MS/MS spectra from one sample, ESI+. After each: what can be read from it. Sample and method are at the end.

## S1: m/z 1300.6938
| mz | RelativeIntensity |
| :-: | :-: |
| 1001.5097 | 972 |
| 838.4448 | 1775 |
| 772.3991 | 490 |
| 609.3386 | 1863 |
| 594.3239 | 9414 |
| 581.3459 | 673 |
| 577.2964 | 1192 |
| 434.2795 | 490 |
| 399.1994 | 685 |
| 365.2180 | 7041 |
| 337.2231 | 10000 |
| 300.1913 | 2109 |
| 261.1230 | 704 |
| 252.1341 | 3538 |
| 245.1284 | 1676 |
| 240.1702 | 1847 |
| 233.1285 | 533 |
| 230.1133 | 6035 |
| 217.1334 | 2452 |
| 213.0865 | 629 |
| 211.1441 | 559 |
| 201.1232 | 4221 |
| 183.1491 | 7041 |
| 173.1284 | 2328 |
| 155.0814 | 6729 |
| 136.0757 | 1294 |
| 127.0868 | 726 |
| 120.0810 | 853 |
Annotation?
Best ion formula, uncertain: C64H94N13O16+. Confidence 0.52. Observed at 198 s.
Peaks:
- m/z 120.0810 C8H10N+
- m/z 127.0868 C6H11N2O+
- m/z 136.0757 C8H10NO+
- m/z 155.0814 C7H11N2O2+
- m/z 173.1284 C8H17N2O2+
- m/z 183.1491 C10H19N2O+
- m/z 201.1232 C9H17N2O3+
- m/z 211.1441 C11H19N2O2+
- m/z 213.0865 C9H13N2O4+
- m/z 217.1334 C13H17N2O+
- m/z 230.1133 C9H16N3O4+
- m/z 233.1285 C13H17N2O2+
- m/z 240.1702 C12H22N3O2+
- m/z 245.1284 C14H17N2O2+
- m/z 252.1341 C12H18N3O3+
- m/z 261.1230 C14H17N2O3+
- m/z 300.1913 C14H26N3O4+

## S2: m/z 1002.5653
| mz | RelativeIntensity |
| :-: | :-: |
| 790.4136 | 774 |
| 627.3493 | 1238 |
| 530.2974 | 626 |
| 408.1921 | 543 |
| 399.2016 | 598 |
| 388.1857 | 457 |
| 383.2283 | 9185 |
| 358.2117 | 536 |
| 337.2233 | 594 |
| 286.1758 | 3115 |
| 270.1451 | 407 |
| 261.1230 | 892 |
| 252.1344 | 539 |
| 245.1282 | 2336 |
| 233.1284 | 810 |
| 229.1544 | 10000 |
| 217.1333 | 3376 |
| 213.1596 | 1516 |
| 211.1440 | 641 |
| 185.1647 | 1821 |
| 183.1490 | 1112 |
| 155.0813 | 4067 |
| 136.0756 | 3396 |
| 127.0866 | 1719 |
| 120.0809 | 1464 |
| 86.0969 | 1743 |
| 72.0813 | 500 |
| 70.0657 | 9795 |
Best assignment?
C52H76N9O11+; most likely C52H75N9O11 as [M+H]+. No structure assigned. Confidence 0.77. Observed at 205 s.
Peaks:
- m/z 70.0657 C4H8N+
- m/z 72.0813 C4H10N+
- m/z 86.0969 C5H12N+
- m/z 120.0809 C8H10N+
- m/z 127.0866 C6H11N2O+
- m/z 136.0756 C8H10NO+
- m/z 155.0813 C7H11N2O2+
- m/z 183.1490 C10H19N2O+
- m/z 185.1647 C10H21N2O+
- m/z 211.1440 C11H19N2O2+
- m/z 213.1596 C11H21N2O2+
- m/z 217.1333 C13H17N2O+
- m/z 229.1544 C11H21N2O3+
- m/z 233.1284 C13H17N2O2+
- m/z 245.1282 C14H17N2O2+
- m/z 252.1344 C12H18N3O3+
- m/z 261.1230 C14H17N2O3+
- m/z 270.1451 C12H20N3O4+
- m/z 286.1758 C13H24N3O4+
- m/z 399.2016 C20H31O8+
- m/z 408.1921 C23H26N3O4+
- m/z 790.4136 C41H56N7O9+

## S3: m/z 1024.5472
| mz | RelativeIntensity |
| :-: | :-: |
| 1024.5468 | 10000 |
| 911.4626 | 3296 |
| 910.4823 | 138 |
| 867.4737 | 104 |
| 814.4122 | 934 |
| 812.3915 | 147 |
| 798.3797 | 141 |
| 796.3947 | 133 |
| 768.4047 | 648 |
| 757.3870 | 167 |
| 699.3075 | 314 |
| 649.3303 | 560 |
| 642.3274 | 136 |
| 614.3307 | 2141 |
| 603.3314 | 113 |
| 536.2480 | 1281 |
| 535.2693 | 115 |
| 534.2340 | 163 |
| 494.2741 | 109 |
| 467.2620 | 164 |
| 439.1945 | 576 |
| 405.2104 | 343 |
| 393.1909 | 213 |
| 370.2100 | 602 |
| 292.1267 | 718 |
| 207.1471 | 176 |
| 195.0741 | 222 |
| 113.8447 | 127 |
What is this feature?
C52H75N9NaO11+; most likely C52H75N9O11 as [M+Na]+. No structure assigned. Confidence 0.72. Observed at 205 s.
Peaks:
- m/z 207.1471 C10H20N2NaO+
- m/z 699.3075 C30H44N8NaO10+
- m/z 911.4626 C46H64N8NaO10+
- m/z 1024.5468 C52H75N9NaO11+ precursor

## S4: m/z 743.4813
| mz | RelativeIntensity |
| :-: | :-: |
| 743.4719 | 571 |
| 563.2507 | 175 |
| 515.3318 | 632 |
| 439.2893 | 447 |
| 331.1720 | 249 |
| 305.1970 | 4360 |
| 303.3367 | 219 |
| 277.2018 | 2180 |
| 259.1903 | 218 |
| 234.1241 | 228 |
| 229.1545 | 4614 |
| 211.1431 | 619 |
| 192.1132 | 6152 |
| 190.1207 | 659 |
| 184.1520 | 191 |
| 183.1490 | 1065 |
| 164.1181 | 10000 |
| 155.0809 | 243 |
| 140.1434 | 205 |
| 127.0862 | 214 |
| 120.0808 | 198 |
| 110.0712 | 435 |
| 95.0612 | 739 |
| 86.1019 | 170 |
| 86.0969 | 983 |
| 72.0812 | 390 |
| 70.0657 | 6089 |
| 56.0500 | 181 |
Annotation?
By mass alone: 164.1181 C9H14N3+, 86.0969 C5H12N+, 70.0657 C4H8N+. Often a marker: 70.0657 (proline immonium); isomers are possible. Observed at 205 s.

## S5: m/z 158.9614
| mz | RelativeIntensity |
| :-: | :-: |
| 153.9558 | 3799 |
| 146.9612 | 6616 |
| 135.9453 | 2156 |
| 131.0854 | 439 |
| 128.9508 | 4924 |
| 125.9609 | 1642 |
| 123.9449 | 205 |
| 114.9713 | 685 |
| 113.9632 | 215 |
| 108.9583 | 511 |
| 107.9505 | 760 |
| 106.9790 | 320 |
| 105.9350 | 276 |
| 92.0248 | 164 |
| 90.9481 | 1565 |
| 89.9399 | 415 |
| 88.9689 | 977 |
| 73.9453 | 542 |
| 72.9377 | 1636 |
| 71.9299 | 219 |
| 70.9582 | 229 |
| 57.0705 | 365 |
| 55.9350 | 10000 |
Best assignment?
Likely inorganic or metal-containing ion. Confidence 0.80. Observed at 210 s.

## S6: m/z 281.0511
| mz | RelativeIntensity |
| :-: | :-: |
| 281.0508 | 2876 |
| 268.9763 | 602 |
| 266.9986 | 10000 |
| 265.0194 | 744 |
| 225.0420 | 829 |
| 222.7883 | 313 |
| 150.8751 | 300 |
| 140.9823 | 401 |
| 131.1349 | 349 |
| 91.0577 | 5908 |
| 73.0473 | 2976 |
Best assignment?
Likely siloxane background ion. Confidence 0.95. Observed at 211 s.

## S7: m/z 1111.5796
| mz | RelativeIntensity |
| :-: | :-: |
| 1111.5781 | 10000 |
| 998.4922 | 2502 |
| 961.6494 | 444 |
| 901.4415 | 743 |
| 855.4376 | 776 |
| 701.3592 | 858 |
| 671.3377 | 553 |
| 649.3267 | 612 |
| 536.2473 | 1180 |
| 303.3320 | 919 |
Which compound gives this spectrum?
Ion formula C55H80N10NaO13+; adduct and structure open. This scan alone may not settle the call. Observed at 211 s.

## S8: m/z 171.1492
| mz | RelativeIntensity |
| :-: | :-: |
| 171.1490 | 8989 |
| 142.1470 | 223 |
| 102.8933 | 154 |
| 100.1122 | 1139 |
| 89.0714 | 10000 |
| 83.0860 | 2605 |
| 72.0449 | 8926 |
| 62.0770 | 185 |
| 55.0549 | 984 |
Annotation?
C9H19N2O+; most likely C9H18N2O as [M+H]+. No structure assigned. Confidence 0.90. Observed at 214 s.
Peaks:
- m/z 55.0549 C4H7+
- m/z 72.0449 C3H6NO+ (C6H13N lost)
- m/z 83.0860 C6H11+ (C3H8N2O lost)
- m/z 89.0714 C3H9N2O+ (C6H10 lost)
- m/z 100.1122 C6H14N+ (C3H5NO lost)
- m/z 171.1490 C9H19N2O+ precursor
Possible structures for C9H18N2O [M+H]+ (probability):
- 3-Cyclohexyl-1,1-dimethylurea, CN(C)C(=O)NC1CCCCC1, p=28%
- none of these, p=72%

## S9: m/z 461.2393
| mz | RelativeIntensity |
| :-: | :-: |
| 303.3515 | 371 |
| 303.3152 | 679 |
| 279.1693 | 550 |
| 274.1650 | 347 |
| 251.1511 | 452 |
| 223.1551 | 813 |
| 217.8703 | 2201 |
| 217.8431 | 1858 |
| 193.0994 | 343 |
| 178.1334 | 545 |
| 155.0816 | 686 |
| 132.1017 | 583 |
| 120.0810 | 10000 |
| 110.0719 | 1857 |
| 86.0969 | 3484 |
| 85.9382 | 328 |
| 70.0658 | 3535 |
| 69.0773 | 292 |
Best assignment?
C23H33N4O6+; most likely C23H32N4O6 as [M+H]+. No structure assigned. Confidence 0.85. Observed at 214 s.
Peaks:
- m/z 70.0658 C4H8N+
- m/z 86.0969 C5H12N+
- m/z 110.0719 C5H8N3+
- m/z 120.0810 C8H10N+
- m/z 132.1017 C6H14NO2+
- m/z 155.0816 C7H11N2O2+
- m/z 178.1334 C10H16N3+
- m/z 251.1511 C12H19N4O2+
Possible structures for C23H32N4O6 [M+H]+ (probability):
- CC(C)CC(NC(=O)C(Cc1ccccc1)NC(=O)C(C)NC(=O)C1CCC(=O)N1)C(=O)O (in silico), p=10%
- CCC(C)C(NC(=O)C(Cc1ccccc1)NC(=O)C(C)NC(=O)C1CCC(=O)N1)C(=O)O (in silico), p=5%
- none of these, p=85%

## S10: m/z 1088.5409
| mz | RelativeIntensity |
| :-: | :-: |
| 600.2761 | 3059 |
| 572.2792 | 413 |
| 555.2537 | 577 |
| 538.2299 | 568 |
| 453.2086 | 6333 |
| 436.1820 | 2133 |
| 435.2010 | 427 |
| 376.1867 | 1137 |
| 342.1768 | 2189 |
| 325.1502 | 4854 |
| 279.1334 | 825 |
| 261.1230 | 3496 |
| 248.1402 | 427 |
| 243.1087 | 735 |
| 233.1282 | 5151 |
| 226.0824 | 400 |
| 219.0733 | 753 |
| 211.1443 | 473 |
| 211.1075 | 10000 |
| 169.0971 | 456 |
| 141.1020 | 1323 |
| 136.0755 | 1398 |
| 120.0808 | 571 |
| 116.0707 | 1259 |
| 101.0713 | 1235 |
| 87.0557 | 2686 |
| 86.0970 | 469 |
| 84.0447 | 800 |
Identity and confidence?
Best ion formula, uncertain: C53H74N11O14+. Confidence 0.51. Observed at 218 s.
Peaks:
- m/z 84.0447 C4H6NO+
- m/z 86.0970 C5H12N+
- m/z 87.0557 C3H7N2O+
- m/z 101.0713 C4H9N2O+
- m/z 116.0707 C5H10NO2+
- m/z 120.0808 C8H10N+
- m/z 136.0755 C8H10NO+
- m/z 141.1020 C7H13N2O+
- m/z 169.0971 C8H13N2O2+
- m/z 211.1075 C10H15N2O3+
- m/z 211.1443 C11H19N2O2+
- m/z 226.0824 C9H12N3O4+
- m/z 233.1282 C13H17N2O2+
- m/z 248.1402 C13H18N3O2+
- m/z 261.1230 C14H17N2O3+
- m/z 279.1334 C14H19N2O4+
- m/z 376.1867 C19H26N3O5+

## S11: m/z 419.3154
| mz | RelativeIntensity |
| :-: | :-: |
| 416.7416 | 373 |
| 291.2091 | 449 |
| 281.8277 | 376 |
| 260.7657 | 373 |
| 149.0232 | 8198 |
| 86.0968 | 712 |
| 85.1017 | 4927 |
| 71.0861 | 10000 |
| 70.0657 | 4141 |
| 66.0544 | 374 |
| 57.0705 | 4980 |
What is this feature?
By mass alone: 149.0232 C8H5O3+, 86.0968 C5H12N+, 85.1017 C6H13+, 71.0861 C5H11+, 70.0657 C4H8N+. Often a marker: 149.0232 (phthalate), 70.0657 (proline immonium); isomers are possible. Observed at 218 s.

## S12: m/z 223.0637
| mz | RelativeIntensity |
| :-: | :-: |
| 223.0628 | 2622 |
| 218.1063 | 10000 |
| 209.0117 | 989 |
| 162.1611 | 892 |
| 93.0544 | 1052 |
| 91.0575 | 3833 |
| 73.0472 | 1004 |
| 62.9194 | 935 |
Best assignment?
Likely siloxane background ion. This scan alone may not settle the call. Confidence 0.93. Observed at 222 s.

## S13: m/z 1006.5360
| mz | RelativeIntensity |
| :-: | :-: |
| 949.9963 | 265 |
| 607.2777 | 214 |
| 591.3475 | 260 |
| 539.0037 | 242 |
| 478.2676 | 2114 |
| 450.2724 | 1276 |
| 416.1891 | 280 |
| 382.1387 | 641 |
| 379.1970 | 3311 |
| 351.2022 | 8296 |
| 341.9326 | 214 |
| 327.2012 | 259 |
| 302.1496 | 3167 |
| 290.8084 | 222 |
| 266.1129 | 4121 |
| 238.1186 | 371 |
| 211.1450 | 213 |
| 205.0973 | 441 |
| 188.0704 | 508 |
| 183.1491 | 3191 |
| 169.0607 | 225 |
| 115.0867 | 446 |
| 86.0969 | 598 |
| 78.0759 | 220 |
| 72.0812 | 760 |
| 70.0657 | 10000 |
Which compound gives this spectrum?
By mass alone: 86.0969 C5H12N+, 72.0812 C4H10N+, 70.0657 C4H8N+. Often a marker: 70.0657 (proline immonium); isomers are possible. Observed at 227 s.

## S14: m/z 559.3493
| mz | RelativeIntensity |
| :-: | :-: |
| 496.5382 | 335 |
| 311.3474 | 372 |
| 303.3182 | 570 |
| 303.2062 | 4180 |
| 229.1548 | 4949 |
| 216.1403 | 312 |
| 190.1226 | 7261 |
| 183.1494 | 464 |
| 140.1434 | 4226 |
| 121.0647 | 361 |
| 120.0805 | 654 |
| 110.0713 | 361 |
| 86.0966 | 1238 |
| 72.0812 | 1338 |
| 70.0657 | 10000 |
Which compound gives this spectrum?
Formula candidates: C28H52N2O7P+ (score 0.19, explains 88%). By mass alone: 140.1434 C9H18N+, 120.0805 C8H10N+, 86.0966 C5H12N+, 72.0812 C4H10N+, 70.0657 C4H8N+. Often a marker: 70.0657 (proline immonium); isomers are possible. Observed at 228 s.

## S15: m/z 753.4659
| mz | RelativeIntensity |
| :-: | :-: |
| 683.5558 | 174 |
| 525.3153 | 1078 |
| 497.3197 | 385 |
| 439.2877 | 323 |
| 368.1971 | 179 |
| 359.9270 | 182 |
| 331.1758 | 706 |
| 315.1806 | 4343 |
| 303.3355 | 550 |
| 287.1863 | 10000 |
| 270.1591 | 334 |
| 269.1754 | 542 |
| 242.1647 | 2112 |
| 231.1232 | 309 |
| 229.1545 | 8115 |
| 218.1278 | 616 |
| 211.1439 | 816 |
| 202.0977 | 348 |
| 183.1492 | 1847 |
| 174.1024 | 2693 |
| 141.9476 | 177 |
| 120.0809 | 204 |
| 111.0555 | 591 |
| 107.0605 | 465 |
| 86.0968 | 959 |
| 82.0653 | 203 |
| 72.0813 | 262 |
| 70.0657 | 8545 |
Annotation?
Best ion formula, uncertain: C39H61N8O7+. Confidence 0.54. Observed at 234 s.
Peaks:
- m/z 70.0657 C4H8N+
- m/z 86.0968 C5H12N+
- m/z 107.0605 C6H7N2+
- m/z 111.0555 C5H7N2O+
- m/z 174.1024 C10H12N3+
- m/z 183.1492 C10H19N2O+
- m/z 211.1439 C11H19N2O2+
- m/z 229.1545 C11H21N2O3+
- m/z 242.1647 C15H20N3+
- m/z 269.1754 C15H25O4+
- m/z 315.1806 C16H27O6+
- m/z 331.1758 C16H27O7+
- m/z 525.3153 C23H41N8O6+

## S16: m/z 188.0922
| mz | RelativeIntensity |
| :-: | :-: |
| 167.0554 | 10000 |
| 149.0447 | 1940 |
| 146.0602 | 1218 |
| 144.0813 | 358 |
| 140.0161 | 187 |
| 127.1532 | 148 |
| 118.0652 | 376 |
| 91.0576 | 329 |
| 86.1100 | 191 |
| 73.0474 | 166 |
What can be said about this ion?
Likely siloxane background ion. Confidence 0.95. Observed at 234 s.

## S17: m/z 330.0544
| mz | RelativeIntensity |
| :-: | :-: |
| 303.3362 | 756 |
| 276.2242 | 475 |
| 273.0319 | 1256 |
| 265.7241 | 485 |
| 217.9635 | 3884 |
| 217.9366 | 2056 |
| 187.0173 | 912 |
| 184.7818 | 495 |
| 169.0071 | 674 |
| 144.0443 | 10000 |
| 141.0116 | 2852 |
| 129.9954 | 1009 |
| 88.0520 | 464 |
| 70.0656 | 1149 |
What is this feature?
[M+H]+ of C15H11N3O4S; best candidate, uncertain: Indolokine A3, O=C(O)CNC(=O)c1csc(C(=O)c2c[nH]c3ccccc23)n1. This scan alone may not settle the call. Confidence 0.69. Observed at 237 s.
Peaks:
- m/z 129.9954 C4H4NO2S+
- m/z 141.0116 C5H5N2OS+
- m/z 144.0443 C9H6NO+
- m/z 169.0071 C6H5N2O2S+
Possible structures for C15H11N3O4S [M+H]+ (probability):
- Indolokine A3, O=C(O)CNC(=O)c1csc(C(=O)c2c[nH]c3ccccc23)n1, p=69%
- none of these, p=31%

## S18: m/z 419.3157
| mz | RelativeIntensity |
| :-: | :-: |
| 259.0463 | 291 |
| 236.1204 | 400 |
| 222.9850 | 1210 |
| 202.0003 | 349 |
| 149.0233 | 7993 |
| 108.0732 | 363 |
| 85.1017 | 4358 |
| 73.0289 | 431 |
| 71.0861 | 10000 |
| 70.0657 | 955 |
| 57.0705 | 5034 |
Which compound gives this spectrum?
C26H43O4+; most likely C26H42O4 as [M+H]+. No structure assigned. Confidence 0.97. Observed at 245 s.
Peaks:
- m/z 57.0705 C4H9+
- m/z 71.0861 C5H11+
- m/z 73.0289 C3H5O2+
- m/z 85.1017 C6H13+
- m/z 149.0233 C8H5O3+
Possible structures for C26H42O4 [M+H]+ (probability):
- Diisononyl phthalate, CC(C)CCCCCCOC(=O)c1ccccc1C(=O)OCCCCCCC(C)C, p=30%
- Bis(3,5,5-trimethylhexyl) phthalate, CC(CCOC(=O)c1ccccc1C(=O)OCCC(C)CC(C)(C)C)CC(C)(C)C, p=5%
- bis(2,4-dimethylheptyl) benzene-1,2-dicarboxylate, CCCC(C)CC(C)COC(=O)c1ccccc1C(=O)OCC(C)CC(C)CCC, p=3%
- none of these, p=62%

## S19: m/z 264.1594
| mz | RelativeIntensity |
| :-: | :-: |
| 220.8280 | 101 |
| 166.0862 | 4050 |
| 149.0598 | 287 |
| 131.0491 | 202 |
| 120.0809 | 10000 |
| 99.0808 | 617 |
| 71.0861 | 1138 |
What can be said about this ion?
[M+H]+ of C15H21NO3; a weak lead is 2-(4-methylpentanoylamino)-3-phenylpropanoic acid, CC(C)CCC(=O)NC(Cc1ccccc1)C(=O)O or something close to it. Class: Carboxylic acids and derivatives. Confidence 0.51. Observed at 255 s.
Peaks:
- m/z 71.0861 C5H11+
- m/z 99.0808 C6H11O+
- m/z 120.0809 C8H10N+
- m/z 166.0862 C9H12NO2+ (C6H10O lost)
Possible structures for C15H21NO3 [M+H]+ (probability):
- Phe-C6:0, CCCCCC(=O)NC(Cc1ccccc1)C(=O)O, p=10%
- 2-(4-methylpentanoylamino)-3-phenylpropanoic acid, CC(C)CCC(=O)NC(Cc1ccccc1)C(=O)O, p=7%
- none of these, p=83%

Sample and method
The study covers: Botrytis cinerea, Bacillus subtilis
MS platform: Q Exactive HF
Method: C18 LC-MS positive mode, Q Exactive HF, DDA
Project: Botrytis-Bacillus - Interaction
Accession: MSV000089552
